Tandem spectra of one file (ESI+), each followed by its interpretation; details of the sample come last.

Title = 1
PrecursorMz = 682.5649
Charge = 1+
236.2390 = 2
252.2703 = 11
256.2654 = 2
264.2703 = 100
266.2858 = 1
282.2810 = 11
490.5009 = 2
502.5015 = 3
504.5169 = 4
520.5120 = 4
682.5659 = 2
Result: Probably HexCer 34:1;O2, C40H77NO8, as [M+H-H2O]+. Eluted at 1157 s.
Assigned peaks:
- 252.2703 C17H34N+
- 264.2703 C18H34N+
- 282.2810 C18H36NO+
- 504.5169 C34H66NO+
- 520.5120 C34H66NO2+
- 682.5659 precursor

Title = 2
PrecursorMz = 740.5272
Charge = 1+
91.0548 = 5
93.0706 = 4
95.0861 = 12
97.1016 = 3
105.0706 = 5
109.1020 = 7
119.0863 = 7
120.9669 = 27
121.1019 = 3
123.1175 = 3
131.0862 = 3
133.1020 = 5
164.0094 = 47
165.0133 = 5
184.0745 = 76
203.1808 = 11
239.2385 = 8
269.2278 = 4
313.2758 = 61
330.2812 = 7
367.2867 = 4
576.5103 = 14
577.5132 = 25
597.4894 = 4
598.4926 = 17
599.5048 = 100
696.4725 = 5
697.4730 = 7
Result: Ion formula C41H75NO8P+; adduct and structure open. Eluted at 1160 s.

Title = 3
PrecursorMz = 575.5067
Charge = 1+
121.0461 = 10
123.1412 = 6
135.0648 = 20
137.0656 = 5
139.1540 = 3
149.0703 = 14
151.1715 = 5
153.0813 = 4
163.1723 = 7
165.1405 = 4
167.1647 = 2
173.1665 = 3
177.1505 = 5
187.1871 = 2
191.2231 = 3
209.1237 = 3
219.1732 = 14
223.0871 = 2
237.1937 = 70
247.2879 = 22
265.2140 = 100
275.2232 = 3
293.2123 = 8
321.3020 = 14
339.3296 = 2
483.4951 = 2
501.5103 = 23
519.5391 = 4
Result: Ion formula probably C37H67O4+. A better scan would help confirm this. Eluted at 1163 s.

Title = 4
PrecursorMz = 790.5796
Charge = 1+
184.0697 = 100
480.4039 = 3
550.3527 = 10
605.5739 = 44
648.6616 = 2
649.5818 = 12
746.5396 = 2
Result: Ion formula probably C46H81NO7P+. A better scan would help confirm this. Eluted at 1164 s.

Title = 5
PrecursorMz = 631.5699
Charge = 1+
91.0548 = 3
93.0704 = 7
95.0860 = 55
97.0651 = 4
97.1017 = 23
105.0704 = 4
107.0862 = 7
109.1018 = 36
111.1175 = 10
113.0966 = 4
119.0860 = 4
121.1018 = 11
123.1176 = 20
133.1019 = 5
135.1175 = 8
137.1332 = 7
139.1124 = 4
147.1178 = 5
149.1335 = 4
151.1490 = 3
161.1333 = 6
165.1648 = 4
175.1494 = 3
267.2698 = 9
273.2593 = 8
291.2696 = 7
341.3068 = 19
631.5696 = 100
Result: C41H75O4+; most likely C41H76O5 as [M+H-H2O]+. No structure assigned. Likely class: Glycerolipids. Eluted at 1167 s.
Assigned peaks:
- 91.0548 C7H7+
- 93.0704 C7H9+
- 95.0860 C7H11+
- 97.0651 C6H9O+
- 97.1017 C7H13+
- 105.0704 C8H9+
- 107.0862 C8H11+
- 109.1018 C8H13+
- 111.1175 C8H15+
- 113.0966 C7H13O+
- 119.0860 C9H11+
- 121.1018 C9H13+
- 123.1176 C9H15+
- 133.1019 C10H13+
- 135.1175 C10H15+
- 137.1332 C10H17+
- 139.1124 C9H15O+
- 147.1178 C11H15+
- 149.1335 C11H17+
- 151.1490 C11H19+
- 161.1333 C12H17+
- 165.1648 C12H21+
- 175.1494 C13H19+
- 267.2698 C18H35O+
- 273.2593 C20H33+
- 291.2696 C20H35O+
- 341.3068 C21H41O3+
- 631.5696 precursor

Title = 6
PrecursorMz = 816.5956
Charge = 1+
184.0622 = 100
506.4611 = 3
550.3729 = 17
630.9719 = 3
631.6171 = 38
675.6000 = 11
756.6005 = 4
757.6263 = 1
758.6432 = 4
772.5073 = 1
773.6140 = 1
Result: Ion formula probably C48H83NO7P+. A better scan would help confirm this. Eluted at 1168 s.
Assigned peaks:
- 184.0622 C8H10NO4+
- 675.6000 C46H77NO2+•

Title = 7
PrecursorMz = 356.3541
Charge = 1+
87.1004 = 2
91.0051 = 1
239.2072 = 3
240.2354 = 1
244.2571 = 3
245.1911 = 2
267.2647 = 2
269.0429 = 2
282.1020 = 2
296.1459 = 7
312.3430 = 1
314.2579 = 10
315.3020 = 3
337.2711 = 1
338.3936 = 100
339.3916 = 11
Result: Ion formula probably C22H46NO2+. Some main peaks are unassigned, so the spectrum may be mixed. Eluted at 1169 s.

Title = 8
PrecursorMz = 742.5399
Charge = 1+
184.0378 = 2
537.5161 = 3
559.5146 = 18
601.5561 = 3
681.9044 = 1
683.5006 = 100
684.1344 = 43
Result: Probably PC 31:0, C39H78NO8P, as [M+Na]+. A better scan would help confirm this. Eluted at 1170 s.
Assigned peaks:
- 683.5006 C37H73NaO7P+

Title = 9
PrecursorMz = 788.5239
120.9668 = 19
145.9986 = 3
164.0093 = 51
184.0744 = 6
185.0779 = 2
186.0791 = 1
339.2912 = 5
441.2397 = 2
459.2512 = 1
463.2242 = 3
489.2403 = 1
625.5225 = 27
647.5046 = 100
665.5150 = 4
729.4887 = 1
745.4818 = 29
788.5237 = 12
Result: Ion formula probably C43H76NNaO8P+. Likely class: Glycerophospholipids. Eluted at 1171 s.
Assigned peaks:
- 164.0093 C2H8NNaO4P+
- 339.2912 C21H39O3+
- 625.5225 C41H69O4+
- 647.5046 C41H68NaO4+
- 745.4818 C41H71NaO8P+
- 788.5237 precursor

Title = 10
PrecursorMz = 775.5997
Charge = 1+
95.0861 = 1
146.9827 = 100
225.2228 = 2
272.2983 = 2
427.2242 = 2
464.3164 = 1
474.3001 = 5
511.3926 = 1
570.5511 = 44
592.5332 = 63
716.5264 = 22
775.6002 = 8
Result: Ion formula probably C42H84N2O8P+. A better scan would help confirm this. Eluted at 1176 s.
Assigned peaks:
- 474.3001 C24H45NO6P+
- 570.5511 C38H70N2O+•
- 592.5332 C37H70NO4+
- 716.5264 C39H75NO8P+
- 775.6002 precursor

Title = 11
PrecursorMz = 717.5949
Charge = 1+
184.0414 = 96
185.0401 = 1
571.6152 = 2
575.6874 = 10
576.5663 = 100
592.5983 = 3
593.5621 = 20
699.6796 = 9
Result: Tentatively the lipid PE-Cer 38:1;O2 (C40H81N2O6P, [M+H]+). Eluted at 1177 s.

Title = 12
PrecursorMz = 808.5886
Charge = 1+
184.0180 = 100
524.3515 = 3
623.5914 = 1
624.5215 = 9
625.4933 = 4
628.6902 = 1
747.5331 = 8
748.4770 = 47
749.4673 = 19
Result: Ion formula probably C46H83NO8P+. A better scan would help confirm this. Some main peaks are unassigned, so the spectrum may be mixed. Eluted at 1180 s.

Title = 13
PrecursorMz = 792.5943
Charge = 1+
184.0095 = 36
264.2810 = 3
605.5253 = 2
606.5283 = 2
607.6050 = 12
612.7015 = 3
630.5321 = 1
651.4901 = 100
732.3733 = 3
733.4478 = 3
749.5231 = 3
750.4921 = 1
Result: Ion formula probably C46H83NO7P+. A better scan would help confirm this. Some main peaks are unassigned, so the spectrum may be mixed. Eluted at 1188 s.

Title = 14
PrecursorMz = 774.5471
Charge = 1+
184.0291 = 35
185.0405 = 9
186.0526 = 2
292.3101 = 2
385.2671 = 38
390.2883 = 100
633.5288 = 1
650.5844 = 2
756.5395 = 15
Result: Ion formula probably C45H77NO7P+. Eluted at 1196 s.

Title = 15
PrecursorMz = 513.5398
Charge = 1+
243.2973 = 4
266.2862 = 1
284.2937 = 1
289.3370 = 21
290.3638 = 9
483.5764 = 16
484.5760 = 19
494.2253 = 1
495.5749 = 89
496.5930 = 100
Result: Likely inorganic or metal-containing ion. Eluted at 1200 s.

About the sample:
Organism or sample type: Homo sapiens
Acquired on: LTQ Orbitrap Velos
Preparation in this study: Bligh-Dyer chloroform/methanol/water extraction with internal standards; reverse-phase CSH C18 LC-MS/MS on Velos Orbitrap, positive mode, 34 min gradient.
Material: cells
Time: 48 h
Treatment: viral protein NSP11 plasmid
Strain: HEK293T
Study: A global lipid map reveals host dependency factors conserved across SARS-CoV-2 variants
